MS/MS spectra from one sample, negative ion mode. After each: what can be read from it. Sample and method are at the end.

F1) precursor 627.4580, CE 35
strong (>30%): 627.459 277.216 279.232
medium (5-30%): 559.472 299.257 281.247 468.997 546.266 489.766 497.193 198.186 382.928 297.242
Tentative composition C37H64NaO6-. Another ion of the same compound would help confirm this. Confidence 0.51. tR 6.2 min.
Peaks:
  627.459: C37H64NaO6- (precursor)
  299.257: C18H35O3-

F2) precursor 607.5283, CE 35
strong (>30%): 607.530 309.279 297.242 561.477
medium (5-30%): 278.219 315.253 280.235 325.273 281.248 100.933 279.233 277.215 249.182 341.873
Tentative composition C38H71O5-. Confidence 0.62. tR 6.2 min.
Peaks:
  607.530: C38H71O5- (precursor)
  325.273: C20H37O3-
  315.253: C18H35O4-
  309.279: C20H37O2-
  297.242: C18H33O3-
  281.248: C18H33O2-
  279.233: C18H31O2-
  277.215: C18H29O2-

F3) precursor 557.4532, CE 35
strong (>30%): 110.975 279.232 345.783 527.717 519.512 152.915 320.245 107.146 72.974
Ion formula C36H61O4-; adduct and structure open. A better scan would help confirm this. Much of the strong signal is not assigned to this ion. tR 6.2 min.

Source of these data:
Sample origin: Homo sapiens
Instrument: Obitrap ID-X Tribrid
Decomposition stage: Skeletonised
Time: 872 days post-mortem
Clinical group: deceased body donor
Material: tibial bone
Method: HILIC, negative ESI, metabolomics
Study: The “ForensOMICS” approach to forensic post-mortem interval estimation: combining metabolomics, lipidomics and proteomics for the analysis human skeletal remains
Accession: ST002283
